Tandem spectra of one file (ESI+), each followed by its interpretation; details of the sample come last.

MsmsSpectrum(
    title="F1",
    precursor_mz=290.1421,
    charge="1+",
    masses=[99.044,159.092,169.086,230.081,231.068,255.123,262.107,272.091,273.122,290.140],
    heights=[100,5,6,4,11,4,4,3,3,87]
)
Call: Losses from the precursor: C3H9N to 231.068. By mass alone: 99.044 C5H7O2+. Candidate ion formulas, none certain: C13H24NO4S+ (41% of fragment height). tR 9.8 min.

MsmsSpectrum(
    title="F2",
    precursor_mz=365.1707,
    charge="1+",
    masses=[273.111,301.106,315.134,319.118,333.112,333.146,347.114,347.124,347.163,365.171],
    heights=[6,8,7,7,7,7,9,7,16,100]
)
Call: Best ion formula, uncertain: C18H25N2O6+. The call may need more than this one scan. Confidence 0.76. tR 9.8 min.
Assigned peaks: 365.171 C18H25N2O6+ precursor | 333.146 C17H21N2O5+ (CH4O lost) | 319.118 C17H19O6+ (CH6N2 lost) | 315.134 C17H19N2O4+ (CH6O2 lost)

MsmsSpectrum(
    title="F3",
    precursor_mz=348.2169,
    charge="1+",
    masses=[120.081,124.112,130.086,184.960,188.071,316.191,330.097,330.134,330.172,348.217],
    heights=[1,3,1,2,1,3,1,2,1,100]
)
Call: Ion formula C20H30NO4+; adduct and structure open. tR 10.0 min.

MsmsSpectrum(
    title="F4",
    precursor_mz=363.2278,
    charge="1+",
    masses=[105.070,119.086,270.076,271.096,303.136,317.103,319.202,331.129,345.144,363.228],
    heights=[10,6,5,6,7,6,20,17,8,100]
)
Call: Probably not a sample metabolite as such: calcium adduct ion, CaC14H35N4O4+. Confidence 0.65. tR 10.0 min.

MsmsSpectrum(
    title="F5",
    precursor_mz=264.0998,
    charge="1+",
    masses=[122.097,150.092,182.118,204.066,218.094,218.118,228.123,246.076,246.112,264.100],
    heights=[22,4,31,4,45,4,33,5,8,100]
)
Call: Losses from the precursor: HCl to 228.123, CH2O2 to 218.094. By mass alone: 150.092 C9H12NO+, 122.097 C8H12N+. Candidate ion formulas, none certain: C11H19ClNO4+ (63% of fragment height). tR 10.2 min.

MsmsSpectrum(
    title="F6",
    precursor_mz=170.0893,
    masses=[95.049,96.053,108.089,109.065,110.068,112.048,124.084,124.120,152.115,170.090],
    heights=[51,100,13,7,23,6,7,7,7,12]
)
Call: Ion formula C9H13O3+; adduct and structure open. The selected precursor is its M+1 isotope peak. tR 10.2 min.

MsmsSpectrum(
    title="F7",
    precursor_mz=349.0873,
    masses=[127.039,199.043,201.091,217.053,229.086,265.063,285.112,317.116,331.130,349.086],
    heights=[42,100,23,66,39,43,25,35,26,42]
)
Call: Probably not a sample metabolite as such: calcium adduct ion, CaC12H23NO6S+. Confidence 0.56. tR 10.4 min.

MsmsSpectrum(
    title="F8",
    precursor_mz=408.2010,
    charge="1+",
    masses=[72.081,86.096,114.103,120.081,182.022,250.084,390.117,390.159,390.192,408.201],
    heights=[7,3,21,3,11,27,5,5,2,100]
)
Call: By mass alone: 120.081 C8H10N+, 114.103 C5H12N3+, 86.096 C5H12N+, 72.081 C4H10N+. Candidate ion formulas, none certain: C16H31ClN5O5+ (59% of fragment height). tR 10.4 min.

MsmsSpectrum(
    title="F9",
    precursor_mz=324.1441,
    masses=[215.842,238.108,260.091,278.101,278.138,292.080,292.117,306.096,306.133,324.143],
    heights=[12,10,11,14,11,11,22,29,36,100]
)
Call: Likely formula C16H21NO6 ([M+H]+, ion C16H22NO6+). tR 10.4 min.

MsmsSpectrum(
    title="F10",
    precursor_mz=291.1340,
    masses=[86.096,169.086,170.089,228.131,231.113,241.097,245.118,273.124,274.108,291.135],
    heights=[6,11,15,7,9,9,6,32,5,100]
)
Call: Likely formula C15H18N2O4 ([M+H]+, ion C15H19N2O4+). Confidence 0.83. tR 10.6 min.
Assigned peaks: 291.135 C15H19N2O4+ precursor | 274.108 C15H16NO4+ (NH3 lost) | 273.124 C15H17N2O3+ (H2O lost) | 241.097 C14H13N2O2+ (CH6O2 lost) | 231.113 C13H15N2O2+ (C2H4O2 lost) | 169.086 C9H13O3+ | 86.096 C5H12N+

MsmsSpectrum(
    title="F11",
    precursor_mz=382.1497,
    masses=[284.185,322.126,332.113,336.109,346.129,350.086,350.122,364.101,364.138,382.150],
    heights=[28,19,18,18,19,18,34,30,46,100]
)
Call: Ion formula C18H24NO8+; adduct and structure open. tR 10.7 min.

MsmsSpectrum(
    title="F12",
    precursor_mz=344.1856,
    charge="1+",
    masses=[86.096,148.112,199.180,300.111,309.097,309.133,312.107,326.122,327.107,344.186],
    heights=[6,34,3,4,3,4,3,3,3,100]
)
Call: Best ion formula, uncertain: C20H26NO4+. Confidence 0.81. tR 10.8 min.
Assigned peaks: 344.186 C20H26NO4+ precursor | 148.112 C10H14N+ | 86.096 C5H12N+

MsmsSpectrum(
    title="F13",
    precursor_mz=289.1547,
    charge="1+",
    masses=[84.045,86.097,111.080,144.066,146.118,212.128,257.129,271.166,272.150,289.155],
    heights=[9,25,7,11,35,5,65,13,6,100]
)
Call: Likely formula C16H20N2O3 ([M+H]+, ion C16H21N2O3+). Confidence 0.76. tR 10.9 min.
Assigned peaks: 289.155 C16H21N2O3+ precursor | 257.129 C15H17N2O2+ (CH4O lost) | 212.128 C11H18NO3+ (C5H3N lost) | 146.118 C7H16NO2+ | 144.066 C6H10NO3+ | 111.080 C7H11O+ | 86.097 C5H12N+ | 84.045 C4H6NO+

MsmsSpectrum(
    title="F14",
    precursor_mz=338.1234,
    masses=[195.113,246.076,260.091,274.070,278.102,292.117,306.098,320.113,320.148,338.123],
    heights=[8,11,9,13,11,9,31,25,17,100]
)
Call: Best ion formula, uncertain: C16H20NO7+. The call may need more than this one scan. Confidence 0.54. tR 11.0 min.
Assigned peaks: 338.123 C16H20NO7+ precursor | 320.113 C16H18NO6+ (H2O lost) | 306.098 C15H16NO6+ (CH4O lost) | 278.102 C14H16NO5+ (C2H4O2 lost) | 274.070 C14H12NO5+ (C2H8O2 lost) | 260.091 C14H14NO4+ (C2H6O3 lost) | 246.076 C13H12NO4+ (C3H8O3 lost)

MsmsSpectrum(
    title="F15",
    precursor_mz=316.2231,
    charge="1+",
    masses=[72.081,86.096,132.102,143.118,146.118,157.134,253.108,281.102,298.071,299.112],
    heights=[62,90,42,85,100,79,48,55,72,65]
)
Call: Ion formula C15H30N3O4+; adduct and structure open. This scan alone may not settle the call. tR 11.2 min.

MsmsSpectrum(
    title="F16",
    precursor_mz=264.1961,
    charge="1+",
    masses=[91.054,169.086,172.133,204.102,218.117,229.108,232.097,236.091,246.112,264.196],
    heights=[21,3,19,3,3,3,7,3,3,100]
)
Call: Likely formula C16H26NO2 ([M]+, ion C16H26NO2+). Confidence 0.87. tR 11.2 min.
Assigned peaks: 264.196 C16H26NO2+ precursor | 172.133 C9H18NO2+ (C7H8 lost) | 91.054 C7H7+
Chance of each structure for C16H26NO2 [M]+: COC(=O)CCCCC[N+](C)(C)Cc1ccccc1 (in silico) 0.07 | C[N+](C)(CCCCCCC(=O)O)Cc1ccccc1 (in silico) 0.03 | something else 0.90

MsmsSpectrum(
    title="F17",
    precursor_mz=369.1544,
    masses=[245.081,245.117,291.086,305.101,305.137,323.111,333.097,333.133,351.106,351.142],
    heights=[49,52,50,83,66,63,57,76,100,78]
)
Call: Likely formula C18H24O8 ([M+H]+, ion C18H25O8+). Confidence 0.94. tR 11.3 min.
Assigned peaks: 333.133 C18H21O6+ (2 H2O lost) | 305.101 C16H17O6+ (C2H8O2 lost) | 291.086 C15H15O6+ (C3H10O2 lost) | 245.117 C15H17O3+

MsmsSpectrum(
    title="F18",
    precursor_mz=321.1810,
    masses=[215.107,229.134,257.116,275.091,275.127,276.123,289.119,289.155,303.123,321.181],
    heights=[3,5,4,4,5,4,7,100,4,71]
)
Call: Losses from the precursor: CH4O to 289.155. Candidate ion formulas, none certain: C17H25N2O4+ (68% of fragment height). tR 11.4 min.

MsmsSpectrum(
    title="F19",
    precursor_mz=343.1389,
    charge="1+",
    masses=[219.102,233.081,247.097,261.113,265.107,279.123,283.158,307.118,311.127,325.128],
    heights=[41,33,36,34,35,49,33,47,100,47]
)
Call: Likely formula C16H22O8 ([M+H]+, ion C16H23O8+). Confidence 0.94. tR 11.4 min.
Assigned peaks: 325.128 C16H21O7+ (H2O lost) | 307.118 C16H19O6+ (2 H2O lost) | 279.123 C15H19O5+ (CH2O2 + H2O lost) | 265.107 C14H17O5+ (C2H6O3 lost) | 261.113 C15H17O4+ (CH6O4 lost) | 247.097 C14H15O4+ (C2H8O4 lost) | 233.081 C13H13O4+ | 219.102 C13H15O3+

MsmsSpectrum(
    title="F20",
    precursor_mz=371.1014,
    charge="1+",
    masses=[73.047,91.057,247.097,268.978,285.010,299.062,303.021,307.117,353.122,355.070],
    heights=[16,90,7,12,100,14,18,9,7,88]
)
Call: Best ion formula, uncertain: C15H19F3N2NaO2S+. Confidence 0.55. tR 11.5 min.
Assigned peaks: 355.070 C14H15F3N2NaO2S+ (CH4 lost) | 91.057 C4H11S+

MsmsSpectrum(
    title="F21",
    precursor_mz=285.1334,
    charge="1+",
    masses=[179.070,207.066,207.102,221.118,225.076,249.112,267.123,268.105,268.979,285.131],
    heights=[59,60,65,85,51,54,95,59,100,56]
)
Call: Best ion formula, uncertain: C14H21O6+. Confidence 0.81. tR 11.6 min.
Assigned peaks: 285.131 C14H21O6+ precursor | 267.123 C14H19O5+ (H2O lost) | 249.112 C14H17O4+ (2 H2O lost) | 225.076 C11H13O5+ (C3H8O lost) | 221.118 C13H17O3+ (CH2O2 + H2O lost) | 207.102 C12H15O3+ (C2H6O3 lost) | 207.066 C11H11O4+ (C3H10O2 lost) | 179.070 C10H11O3+

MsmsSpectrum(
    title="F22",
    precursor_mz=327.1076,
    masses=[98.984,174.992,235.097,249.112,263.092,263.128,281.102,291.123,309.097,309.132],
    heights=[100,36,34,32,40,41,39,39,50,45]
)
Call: Likely formula C15H18O8 ([M+H]+, ion C15H19O8+). Confidence 0.74. tR 11.7 min.
Assigned peaks: 309.097 C15H17O7+ (H2O lost) | 281.102 C14H17O6+ (CH2O2 lost) | 263.092 C14H15O5+ (CH2O2 + H2O lost) | 249.112 C14H17O4+ (CH2O4 lost) | 235.097 C13H15O4+ (C2H4O4 lost)

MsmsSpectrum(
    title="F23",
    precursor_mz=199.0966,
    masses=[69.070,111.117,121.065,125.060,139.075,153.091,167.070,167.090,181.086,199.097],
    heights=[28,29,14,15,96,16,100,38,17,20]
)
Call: Likely formula C10H14O4 ([M+H]+, ion C10H15O4+). Confidence 0.86. tR 11.8 min.
Assigned peaks: 199.097 C10H15O4+ precursor | 181.086 C10H13O3+ (H2O lost) | 167.070 C9H11O3+ (CH4O lost) | 153.091 C9H13O2+ (CH2O2 lost) | 139.075 C8H11O2+ (C2H4O2 lost) | 125.060 C7H9O2+ (C3H6O2 lost) | 121.065 C8H9O+ (C2H6O3 lost) | 111.117 C8H15+ (C2O4 lost) | 69.070 C5H9+

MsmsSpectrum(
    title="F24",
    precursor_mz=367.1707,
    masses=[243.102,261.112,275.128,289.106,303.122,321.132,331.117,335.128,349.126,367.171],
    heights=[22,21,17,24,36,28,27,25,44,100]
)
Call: Probably not a sample metabolite as such: calcium adduct ion, CaC14H33NO5S+. Confidence 0.55. tR 12.0 min.

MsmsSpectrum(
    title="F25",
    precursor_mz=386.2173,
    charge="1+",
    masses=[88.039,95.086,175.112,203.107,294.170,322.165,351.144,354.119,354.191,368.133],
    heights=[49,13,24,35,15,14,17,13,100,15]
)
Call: Likely formula C19H31NO7 ([M+H]+, ion C19H32NO7+). Confidence 0.78. tR 12.2 min.
Assigned peaks: 354.191 C18H28NO6+ (CH4O lost) | 322.165 C17H24NO5+ (C2H8O2 lost) | 294.170 C16H24NO4+ (C3H8O3 lost) | 203.107 C13H15O2+ | 175.112 C12H15O+ | 95.086 C7H11+ | 88.039 C3H6NO2+

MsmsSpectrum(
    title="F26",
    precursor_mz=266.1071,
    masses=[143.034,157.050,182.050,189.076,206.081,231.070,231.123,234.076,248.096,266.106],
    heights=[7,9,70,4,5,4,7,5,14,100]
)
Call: Probably not a sample metabolite as such: calcium adduct ion, CaC12H20NO3+. Confidence 0.50. tR 12.2 min.

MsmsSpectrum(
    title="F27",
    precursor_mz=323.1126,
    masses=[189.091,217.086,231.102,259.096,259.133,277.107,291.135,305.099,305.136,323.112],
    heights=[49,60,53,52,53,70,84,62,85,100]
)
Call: Best ion formula, uncertain: C16H19O7+. Confidence 0.83. tR 12.2 min.
Assigned peaks: 323.112 C16H19O7+ precursor | 277.107 C15H17O5+ (CH2O2 lost) | 259.096 C15H15O4+ (CH2O2 + H2O lost) | 231.102 C14H15O3+ (C2H4O4 lost) | 217.086 C13H13O3+ | 189.091 C12H13O2+

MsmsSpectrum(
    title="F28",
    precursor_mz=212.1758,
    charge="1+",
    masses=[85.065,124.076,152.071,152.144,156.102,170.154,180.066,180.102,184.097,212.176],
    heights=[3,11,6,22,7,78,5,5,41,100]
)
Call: Likely formula C11H21N3O ([M+H]+, ion C11H22N3O+). This scan alone may not settle the call. Confidence 0.76. tR 12.3 min.
Assigned peaks: 212.176 C11H22N3O+ precursor | 170.154 C10H20NO+ (CH2N2 lost) | 152.144 C10H18N+ (CH4N2O lost) | 124.076 C7H10NO+ (C4H12N2 lost) | 85.065 C5H9O+

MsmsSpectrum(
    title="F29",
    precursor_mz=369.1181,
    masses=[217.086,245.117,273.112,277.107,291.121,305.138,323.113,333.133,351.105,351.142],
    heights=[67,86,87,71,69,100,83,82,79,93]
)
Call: Likely formula C17H20O9 ([M+H]+, ion C17H21O9+). Confidence 0.82. tR 12.4 min.
Assigned peaks: 323.113 C16H19O7+ (CH2O2 lost) | 277.107 C15H17O5+ (C2H4O4 lost) | 273.112 C16H17O4+ (CH4O5 lost) | 245.117 C15H17O3+ | 217.086 C13H13O3+

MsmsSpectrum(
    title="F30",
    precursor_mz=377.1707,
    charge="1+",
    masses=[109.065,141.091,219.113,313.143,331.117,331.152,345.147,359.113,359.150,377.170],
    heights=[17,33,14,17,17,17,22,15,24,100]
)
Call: By mass alone: 141.091 C8H13O2+, 109.065 C7H9O+. tR 12.4 min.

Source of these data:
Listed for the study as a whole: Synechococcus, environmental samples
Instrument: Q Exactive HF
Preparation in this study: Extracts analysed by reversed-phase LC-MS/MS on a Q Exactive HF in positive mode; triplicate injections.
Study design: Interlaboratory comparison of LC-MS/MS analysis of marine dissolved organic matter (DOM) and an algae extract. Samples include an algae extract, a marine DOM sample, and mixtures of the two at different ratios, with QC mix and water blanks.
Sample: method: positive mode LC-MS/MS, Q Exactive HF
Study: DOM Interlab-LCMS 2021 - Lab24
MassIVE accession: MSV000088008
